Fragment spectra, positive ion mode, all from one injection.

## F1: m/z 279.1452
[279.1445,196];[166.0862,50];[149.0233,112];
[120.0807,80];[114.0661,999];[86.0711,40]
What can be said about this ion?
[M+H]+ of C13H18N4O3; probably CN(CC(=O)NC(Cc1ccccc1)C(=O)O)C(=N)N or a near isomer. Confidence 0.71. Observed at 204 s.
Peak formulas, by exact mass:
279.1445 C13H19N4O3+ (precursor)
166.0862 C9H12NO2+
149.0233 C8H5O3+
120.0807 C8H10N+
114.0661 C4H8N3O+
Candidates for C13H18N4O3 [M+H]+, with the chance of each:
CN(CC(=O)NC(Cc1ccccc1)C(=O)O)C(=N)N: 71%
none of these: 29%

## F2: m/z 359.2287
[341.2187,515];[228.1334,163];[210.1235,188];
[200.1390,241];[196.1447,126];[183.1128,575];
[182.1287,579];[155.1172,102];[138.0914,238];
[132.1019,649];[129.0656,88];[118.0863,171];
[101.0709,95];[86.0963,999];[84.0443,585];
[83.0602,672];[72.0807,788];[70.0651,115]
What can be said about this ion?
Tentatively Gln-Val-Leu, CC(C)CC(NC(=O)C(NC(=O)C(N)CCC(N)=O)C(C)C)C(=O)O or a related isomer (C16H30N4O5, [M+H]+). Confidence 0.52. Observed at 215 s.
Peak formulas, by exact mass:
341.2187 C16H29N4O4+
228.1334 C10H18N3O3+
210.1235 C10H16N3O2+
200.1390 C9H18N3O2+
196.1447 C10H18N3O+
183.1128 C9H15N2O2+
182.1287 C9H16N3O+
155.1172 C8H15N2O+
138.0914 C8H12NO+
132.1019 C6H14NO2+
129.0656 C5H9N2O2+
118.0863 C5H12NO2+
101.0709 C4H9N2O+
86.0963 C5H12N+
84.0443 C4H6NO+
83.0602 C4H7N2+
72.0807 C4H10N+
70.0651 C4H8N+
Candidates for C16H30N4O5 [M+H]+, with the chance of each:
Gln-Val-Leu, CC(C)CC(NC(=O)C(NC(=O)C(N)CCC(N)=O)C(C)C)C(=O)O: 26%
Gln-Val-Ile, CCC(C)C(NC(=O)C(NC(=O)C(N)CCC(N)=O)C(C)C)C(=O)O: 7%
none of these: 67%

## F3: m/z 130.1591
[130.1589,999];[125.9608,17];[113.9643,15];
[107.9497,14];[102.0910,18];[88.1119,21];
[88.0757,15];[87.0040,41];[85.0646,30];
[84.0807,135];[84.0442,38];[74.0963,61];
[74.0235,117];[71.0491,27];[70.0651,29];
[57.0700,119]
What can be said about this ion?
Ion formula C8H20N+; adduct and structure open. Observed at 215 s.

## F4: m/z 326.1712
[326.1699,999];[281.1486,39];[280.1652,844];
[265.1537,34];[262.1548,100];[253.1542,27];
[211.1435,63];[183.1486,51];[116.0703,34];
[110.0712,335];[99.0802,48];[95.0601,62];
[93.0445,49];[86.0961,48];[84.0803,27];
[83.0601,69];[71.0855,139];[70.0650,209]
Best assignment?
C15H24N3O5+; most likely C15H23N3O5 as [M+H]+. No structure assigned. This scan alone may not settle the call. Confidence 0.85. Observed at 217 s.
Peak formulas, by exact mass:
326.1699 C15H24N3O5+ (precursor)
281.1486 C14H21N2O4+
280.1652 C14H22N3O3+
265.1537 C14H21N2O3+
262.1548 C14H20N3O2+
211.1435 C11H19N2O2+
183.1486 C10H19N2O+
116.0703 C5H10NO2+
110.0712 C5H8N3+
99.0802 C6H11O+
95.0601 C5H7N2+
93.0445 C5H5N2+
86.0961 C5H12N+
83.0601 C4H7N2+
71.0855 C5H11+
70.0650 C4H8N+
Candidates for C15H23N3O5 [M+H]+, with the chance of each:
O=C(O)CCCCCCCC(=O)NC(Cc1cnc[nH]1)C(=O)O (in silico): 12%
none of these: 88%

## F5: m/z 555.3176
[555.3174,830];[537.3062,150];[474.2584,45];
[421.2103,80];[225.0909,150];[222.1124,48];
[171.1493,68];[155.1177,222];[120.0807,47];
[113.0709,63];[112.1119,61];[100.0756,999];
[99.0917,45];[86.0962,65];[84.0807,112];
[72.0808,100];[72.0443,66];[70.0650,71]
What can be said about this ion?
Mass differences fit H2O to 537.3062. Ranked ion formulas (unconfirmed): C30H43N4O6+, score 0.54. Top candidate: [M+H]+ of C30H42N4O6. If C30H43N4O6+: fragment formulas: 537.3062 C30H41N4O5+, 474.2584 C25H36N3O6+, 421.2103 C25H29N2O4+, 225.0909 C15H13O2+, 222.1124 C12H16NO3+, 171.1493 C9H19N2O+, 155.1177 C8H15N2O+, 120.0807 C8H10N+, 113.0709 C5H9N2O+, 112.1119 C7H14N+, 100.0756 C5H10NO+, 99.0917 C5H11N2+, 86.0962 C5H12N+, 84.0807 C5H10N+, 72.0808 C4H10N+, 72.0443 C3H6NO+, 70.0650 C4H8N+. Observed at 215 s.

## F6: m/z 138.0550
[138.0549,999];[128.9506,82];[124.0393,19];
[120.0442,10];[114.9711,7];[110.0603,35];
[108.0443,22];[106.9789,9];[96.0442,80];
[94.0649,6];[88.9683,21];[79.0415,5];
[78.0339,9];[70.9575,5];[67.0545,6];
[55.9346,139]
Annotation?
Ion formula C7H8NO2+; adduct and structure open. Observed at 203 s.

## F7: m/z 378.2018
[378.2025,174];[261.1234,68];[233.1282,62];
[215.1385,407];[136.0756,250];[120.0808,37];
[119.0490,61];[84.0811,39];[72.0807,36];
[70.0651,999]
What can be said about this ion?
Tentatively Tyr-Pro-Val, CC(C)C(NC(=O)C1CCCN1C(=O)C(N)Cc1ccc(O)cc1)C(=O)O or a related isomer (C19H27N3O5, [M+H]+). Likely class: Carboxylic acids and derivatives. Confidence 0.70. Observed at 210 s.
Peak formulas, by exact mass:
378.2025 C19H28N3O5+ (precursor)
261.1234 C14H17N2O3+
233.1282 C13H17N2O2+
215.1385 C10H19N2O3+
136.0756 C8H10NO+
119.0490 C8H7O+
70.0651 C4H8N+
Candidates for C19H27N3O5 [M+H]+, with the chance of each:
Tyr-Pro-Val, CC(C)C(NC(=O)C1CCCN1C(=O)C(N)Cc1ccc(O)cc1)C(=O)O: 70%
none of these: 30%

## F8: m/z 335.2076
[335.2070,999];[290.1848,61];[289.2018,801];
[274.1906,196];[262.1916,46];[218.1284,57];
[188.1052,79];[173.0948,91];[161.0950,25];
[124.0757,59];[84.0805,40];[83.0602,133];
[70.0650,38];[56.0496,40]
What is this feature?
Mass differences fit CH2O2 to 289.2018. Ranked ion formulas (unconfirmed): C17H27N4O3+, score 0.89. Top candidate: [M+H]+ of C17H26N4O3. If C17H27N4O3+: main product ions: 289.2018 C16H25N4O+, 274.1906 C16H24N3O+, 262.1916 C15H24N3O+, 218.1284 C12H16N3O+, 124.0757 C7H10NO+, 84.0805 C5H10N+, 83.0602 C4H7N2+, 70.0650 C4H8N+, 56.0496 C3H6N+. Observed at 218 s.

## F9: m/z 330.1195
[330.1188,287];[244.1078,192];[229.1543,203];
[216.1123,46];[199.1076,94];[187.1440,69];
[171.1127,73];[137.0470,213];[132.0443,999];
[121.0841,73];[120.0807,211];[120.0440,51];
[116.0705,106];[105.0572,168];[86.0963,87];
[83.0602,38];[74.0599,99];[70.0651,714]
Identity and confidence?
C15H16N5O4+; most likely C15H15N5O4 as [M+H]+. No structure assigned. Confidence 0.76. Observed at 207 s.
Peak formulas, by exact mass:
330.1188 C15H16N5O4+ (precursor)
244.1078 C13H14N3O2+
216.1123 C12H14N3O+
137.0470 C7H7NO2+•
132.0443 C8H6NO+
120.0807 C8H10N+
120.0440 C7H6NO+
116.0705 C5H10NO2+
105.0572 C7H7N+•
74.0599 C3H8NO+
70.0651 C4H8N+

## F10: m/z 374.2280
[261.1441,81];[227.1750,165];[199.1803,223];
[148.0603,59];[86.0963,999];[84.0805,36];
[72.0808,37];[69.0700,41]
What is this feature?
Tentatively Ile-Ile-Glu, CCC(C)C(N)C(=O)NC(C(=O)NC(CCC(=O)O)C(=O)O)C(C)CC or a related isomer (C17H31N3O6, [M+H]+). Confidence 0.51. Observed at 202 s.
Peak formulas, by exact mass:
261.1441 C11H21N2O5+
227.1750 C12H23N2O2+
199.1803 C11H23N2O+
148.0603 C5H10NO4+
86.0963 C5H12N+
69.0700 C5H9+
Candidates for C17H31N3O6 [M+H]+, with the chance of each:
Ile-Ile-Glu, CCC(C)C(N)C(=O)NC(C(=O)NC(CCC(=O)O)C(=O)O)C(C)CC: 17%
Leu-Leu-Glu, CC(C)CC(N)C(=O)NC(CC(C)C)C(=O)NC(CCC(=O)O)C(=O)O: 10%
Ile-Leu-Glu, CCC(C)C(N)C(=O)NC(CC(C)C)C(=O)NC(CCC(=O)O)C(=O)O: 7%
Leu-Ile-Glu, CCC(C)C(NC(=O)C(N)CC(C)C)C(=O)NC(CCC(=O)O)C(=O)O: 5%
none of these: 61%

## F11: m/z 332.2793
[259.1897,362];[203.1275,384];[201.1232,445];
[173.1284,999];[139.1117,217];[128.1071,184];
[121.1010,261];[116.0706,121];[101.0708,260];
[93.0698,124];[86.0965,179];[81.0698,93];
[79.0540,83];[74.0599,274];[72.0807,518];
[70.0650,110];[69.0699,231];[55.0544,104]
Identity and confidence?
Ion formula C18H38NO4+; adduct and structure open. Likely class: Fatty Acyls. Confidence 1.00. Observed at 216 s.
Peak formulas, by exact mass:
259.1897 C14H27O4+
203.1275 C10H19O4+
139.1117 C9H15O+
121.1010 C9H13+
93.0698 C7H9+
81.0698 C6H9+
79.0540 C6H7+
69.0699 C5H9+
55.0544 C4H7+

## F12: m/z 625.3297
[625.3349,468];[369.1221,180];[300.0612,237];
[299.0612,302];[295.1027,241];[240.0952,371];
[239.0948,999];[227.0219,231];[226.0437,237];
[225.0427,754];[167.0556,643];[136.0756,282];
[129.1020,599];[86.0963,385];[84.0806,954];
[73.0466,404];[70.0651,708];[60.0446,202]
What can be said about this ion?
Ion formula probably C30H46N6NaO7+. Another ion of the same compound would help confirm this. Confidence 0.65. Observed at 208 s.
Peak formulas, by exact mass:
625.3349 C30H46N6NaO7+ (precursor)
300.0612 C14H10N3O5+
295.1027 C12H15N4O5+
239.0948 C15H13NO2+•
136.0756 C8H10NO+
129.1020 C6H13N2O+
86.0963 C5H12N+
84.0806 C5H10N+
70.0651 C4H8N+
60.0446 C2H6NO+

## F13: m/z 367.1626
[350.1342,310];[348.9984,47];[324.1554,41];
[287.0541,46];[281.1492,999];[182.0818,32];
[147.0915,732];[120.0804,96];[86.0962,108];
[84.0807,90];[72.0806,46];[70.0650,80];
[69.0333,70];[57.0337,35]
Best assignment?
Fragments with one fitting formula: 147.0915 C9H11N2+, 120.0804 C8H10N+, 86.0962 C5H12N+, 84.0807 C5H10N+, 70.0650 C4H8N+, 69.0333 C4H5O+. Observed at 212 s.

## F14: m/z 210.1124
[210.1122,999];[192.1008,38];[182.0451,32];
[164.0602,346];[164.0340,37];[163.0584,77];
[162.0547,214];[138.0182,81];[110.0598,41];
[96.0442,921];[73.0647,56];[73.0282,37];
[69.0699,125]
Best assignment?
Ion formula probably C11H16NO3+. Confidence 0.76. Observed at 204 s.
Peak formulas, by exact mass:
210.1122 C11H16NO3+ (precursor)
192.1008 C11H14NO2+
162.0547 C9H8NO2+
138.0182 C6H4NO3+
110.0598 C6H8NO+
96.0442 C5H6NO+
73.0647 C4H9O+
69.0699 C5H9+
Candidates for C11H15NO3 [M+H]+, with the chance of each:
2-(3-hydroxypyridin-1-ium-1-yl)-4-methylpentanoate, CC(C)CC(C(=O)[O-])[n+]1cccc(O)c1: 14%
none of these: 86%

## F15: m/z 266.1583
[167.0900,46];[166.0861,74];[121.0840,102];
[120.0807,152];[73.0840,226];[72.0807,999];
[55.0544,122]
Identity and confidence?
[M+H]+ of C14H20N2O3; probably Phenylalanylvaline, CC(C)C(NC(=O)C(N)Cc1ccccc1)C(=O)O or a near isomer. Likely class: Carboxylic acids and derivatives. The selected precursor is its M+1 isotope peak. Confidence 0.74. Observed at 214 s.

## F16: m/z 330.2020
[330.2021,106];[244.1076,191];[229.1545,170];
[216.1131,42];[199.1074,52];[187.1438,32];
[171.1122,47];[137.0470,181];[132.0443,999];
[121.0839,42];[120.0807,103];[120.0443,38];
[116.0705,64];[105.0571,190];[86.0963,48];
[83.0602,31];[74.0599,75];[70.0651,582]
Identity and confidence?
C15H28N3O5+; most likely C15H27N3O5 as [M+H]+. No structure assigned. Likely class: Carboxylic acids and derivatives. Confidence 0.95. Observed at 206 s.
Peak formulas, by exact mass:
330.2021 C15H28N3O5+ (precursor)
229.1545 C11H21N2O3+
216.1131 C12H14N3O+
199.1074 C9H15N2O3+
171.1122 C8H15N2O2+
137.0470 C7H7NO2+•
132.0443 C8H6NO+
120.0807 C8H10N+
116.0705 C5H10NO2+
105.0571 C7H7N+•
86.0963 C5H12N+
74.0599 C3H8NO+
70.0651 C4H8N+
Candidates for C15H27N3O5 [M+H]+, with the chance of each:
Thr-Leu-Pro, CC(C)CC(NC(=O)C(N)C(C)O)C(=O)N1CCCC1C(=O)O: 9%
Thr-Ile-Pro, CCC(C)C(NC(=O)C(N)C(C)O)C(=O)N1CCCC1C(=O)O: 9%
none of these: 82%

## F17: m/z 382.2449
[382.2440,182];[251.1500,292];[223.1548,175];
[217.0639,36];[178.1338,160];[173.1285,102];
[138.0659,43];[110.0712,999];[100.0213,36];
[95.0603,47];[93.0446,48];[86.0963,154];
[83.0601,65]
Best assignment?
Tentatively CCC(C)C(N)C(=O)NC(Cc1cnc[nH]1)C(=O)NC(CC(C)C)C(=O)O or a related isomer (C18H31N5O4, [M+H]+). Likely class: Polypeptides. Confidence 0.52. Observed at 213 s.
Peak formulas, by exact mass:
382.2440 C18H32N5O4+ (precursor)
251.1500 C12H19N4O2+
223.1548 C11H19N4O+
178.1338 C10H16N3+
173.1285 C8H17N2O2+
138.0659 C6H8N3O+
110.0712 C5H8N3+
95.0603 C5H7N2+
93.0446 C5H5N2+
86.0963 C5H12N+
83.0601 C4H7N2+
Candidates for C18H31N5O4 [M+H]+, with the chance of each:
CC(C)CC(N)C(=O)NC(Cc1cnc[nH]1)C(=O)NC(CC(C)C)C(=O)O: 15%
CCC(C)C(NC(=O)C(Cc1cnc[nH]1)NC(=O)C(N)CC(C)C)C(=O)O: 9%
CCC(C)C(N)C(=O)NC(Cc1cnc[nH]1)C(=O)NC(CC(C)C)C(=O)O: 5%
CCC(C)C(N)C(=O)NC(Cc1cnc[nH]1)C(=O)NC(C(=O)O)C(C)CC: 4%
none of these: 67%

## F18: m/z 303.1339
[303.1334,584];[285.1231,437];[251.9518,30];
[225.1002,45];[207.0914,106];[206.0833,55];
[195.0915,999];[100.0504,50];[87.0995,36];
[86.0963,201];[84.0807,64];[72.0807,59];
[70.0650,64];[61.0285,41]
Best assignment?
[M+H]+ of C16H18N2O4; best candidate, uncertain: Aspergillspin B, OCC(O)C(O)CC(O)c1nccc2c1[nH]c1ccccc12. Likely class: Harmala alkaloids. Confidence 0.69. Observed at 212 s.
Peak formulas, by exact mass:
303.1334 C16H19N2O4+ (precursor)
285.1231 C16H17N2O3+
207.0914 C14H11N2+
195.0915 C13H11N2+
86.0963 C5H12N+
84.0807 C5H10N+
72.0807 C4H10N+
70.0650 C4H8N+
61.0285 C2H5O2+
Candidates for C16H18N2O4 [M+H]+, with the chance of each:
Aspergillspin B, OCC(O)C(O)CC(O)c1nccc2c1[nH]c1ccccc12: 69%
none of these: 31%

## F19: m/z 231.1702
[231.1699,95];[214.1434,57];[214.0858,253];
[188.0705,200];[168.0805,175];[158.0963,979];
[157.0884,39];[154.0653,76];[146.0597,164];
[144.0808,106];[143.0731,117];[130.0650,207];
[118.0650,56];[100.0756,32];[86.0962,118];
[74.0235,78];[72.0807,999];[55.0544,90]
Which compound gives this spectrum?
C11H23N2O3+; most likely C11H22N2O3 as [M+H]+. No structure assigned. Much of the strong signal is not assigned to this ion. Observed at 212 s.

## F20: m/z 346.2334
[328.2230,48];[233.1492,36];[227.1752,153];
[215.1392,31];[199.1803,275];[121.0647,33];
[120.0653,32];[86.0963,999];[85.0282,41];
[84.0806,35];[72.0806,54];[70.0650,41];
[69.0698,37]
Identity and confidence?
Tentatively Leu-Leu-Thr, CC(C)CC(N)C(=O)NC(CC(C)C)C(=O)NC(C(=O)O)C(C)O or a related isomer (C16H31N3O5, [M+H]+). Likely class: Polypeptides. Confidence 0.50. Observed at 208 s.
Peak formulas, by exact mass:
328.2230 C16H30N3O4+
227.1752 C12H23N2O2+
199.1803 C11H23N2O+
86.0963 C5H12N+
85.0282 C4H5O2+
72.0806 C4H10N+
70.0650 C4H8N+

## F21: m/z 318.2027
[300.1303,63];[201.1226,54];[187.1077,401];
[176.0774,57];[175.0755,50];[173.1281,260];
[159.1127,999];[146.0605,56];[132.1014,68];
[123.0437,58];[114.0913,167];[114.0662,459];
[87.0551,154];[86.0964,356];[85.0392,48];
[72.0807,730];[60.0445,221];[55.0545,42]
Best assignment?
Tentatively Ser-Val-Leu, CC(C)CC(NC(=O)C(NC(=O)C(N)CO)C(C)C)C(=O)O or a related isomer (C14H27N3O5, [M+H]+). Likely class: Carboxylic acids and derivatives. Confidence 0.51. Observed at 215 s.
Peak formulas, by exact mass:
201.1226 C9H17N2O3+
187.1077 C8H15N2O3+
175.0755 C11H11O2+
173.1281 C8H17N2O2+
159.1127 C7H15N2O2+
146.0605 C9H8NO+
132.1014 C6H14NO2+
123.0437 C7H7O2+
114.0913 C6H12NO+
114.0662 C4H8N3O+
87.0551 C3H7N2O+
86.0964 C5H12N+
85.0392 C3H5N2O+
72.0807 C4H10N+
60.0445 C2H6NO+
55.0545 C4H7+
Candidates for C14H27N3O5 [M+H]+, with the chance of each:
Ser-Val-Ile, CCC(C)C(NC(=O)C(NC(=O)C(N)CO)C(C)C)C(=O)O: 20%
Ser-Val-Leu, CC(C)CC(NC(=O)C(NC(=O)C(N)CO)C(C)C)C(=O)O: 15%
Ser-Leu-Val, CC(C)CC(NC(=O)C(N)CO)C(=O)NC(C(=O)O)C(C)C: 7%
none of these: 58%

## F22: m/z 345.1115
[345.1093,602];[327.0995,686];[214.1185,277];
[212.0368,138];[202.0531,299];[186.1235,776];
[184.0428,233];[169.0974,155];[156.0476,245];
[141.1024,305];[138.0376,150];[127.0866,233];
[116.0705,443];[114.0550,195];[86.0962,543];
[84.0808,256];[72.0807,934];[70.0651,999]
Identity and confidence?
Fragments with one fitting formula: 169.0974 C8H13N2O2+, 141.1024 C7H13N2O+, 127.0866 C6H11N2O+, 116.0705 C5H10NO2+, 114.0550 C5H8NO2+, 86.0962 C5H12N+, 84.0808 C5H10N+, 72.0807 C4H10N+, 70.0651 C4H8N+. Observed at 215 s.

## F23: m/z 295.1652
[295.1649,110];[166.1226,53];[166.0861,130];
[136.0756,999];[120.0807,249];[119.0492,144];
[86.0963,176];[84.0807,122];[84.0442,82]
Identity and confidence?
[M+H]+ of C15H22N2O4; probably H-Tyr-Ile-OH, CCC(C)C(NC(=O)C(N)Cc1ccc(O)cc1)C(=O)O or a near isomer. Likely class: Carboxylic acids and derivatives. Confidence 0.81. Observed at 208 s.
Peak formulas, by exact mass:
295.1649 C15H23N2O4+ (precursor)
166.1226 C10H16NO+
166.0861 C9H12NO2+
136.0756 C8H10NO+
120.0807 C8H10N+
119.0492 C8H7O+
86.0963 C5H12N+
84.0807 C5H10N+
84.0442 C4H6NO+
Candidates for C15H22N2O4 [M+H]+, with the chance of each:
H-Tyr-Leu-OH, CC(C)CC(NC(=O)C(N)Cc1ccc(O)cc1)C(=O)O: 11%
H-Tyr-Ile-OH, CCC(C)C(NC(=O)C(N)Cc1ccc(O)cc1)C(=O)O: 7%
none of these: 82%

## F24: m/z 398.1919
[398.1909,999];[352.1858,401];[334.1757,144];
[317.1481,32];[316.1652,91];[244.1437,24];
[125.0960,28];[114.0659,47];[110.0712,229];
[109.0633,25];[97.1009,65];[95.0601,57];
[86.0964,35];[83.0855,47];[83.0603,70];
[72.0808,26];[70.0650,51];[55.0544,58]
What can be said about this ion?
Ion formula probably C18H28N3O7+. Confidence 0.52. Observed at 213 s.
Peak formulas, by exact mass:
398.1909 C18H28N3O7+ (precursor)
352.1858 C17H26N3O5+
334.1757 C17H24N3O4+
317.1481 C17H21N2O4+
316.1652 C17H22N3O3+
244.1437 C14H18N3O+
125.0960 C8H13O+
114.0659 C4H8N3O+
110.0712 C5H8N3+
97.1009 C7H13+
95.0601 C5H7N2+
86.0964 C5H12N+
83.0855 C6H11+
83.0603 C4H7N2+
72.0808 C4H10N+
70.0650 C4H8N+
55.0544 C4H7+

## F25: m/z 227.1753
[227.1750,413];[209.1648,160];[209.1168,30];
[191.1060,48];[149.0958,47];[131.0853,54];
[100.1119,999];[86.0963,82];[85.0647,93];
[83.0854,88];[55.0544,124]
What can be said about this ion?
Ion formula probably C12H23N2O2+. Confidence 0.86. Observed at 205 s.
Peak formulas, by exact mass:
227.1750 C12H23N2O2+ (precursor)
209.1648 C12H21N2O+
149.0958 C10H13O+
131.0853 C10H11+
100.1119 C6H14N+
86.0963 C5H12N+
85.0647 C5H9O+
83.0854 C6H11+
55.0544 C4H7+

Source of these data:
Species: Mus musculus
Acquired on: Q Exactive
Extract: 70% methanol
Material: feces
Genotype: heterozygous Baat knockout
Data set: BAAT knockout mouse metabolome
Keywords: Mouse, bile acid, BAAT
Accession: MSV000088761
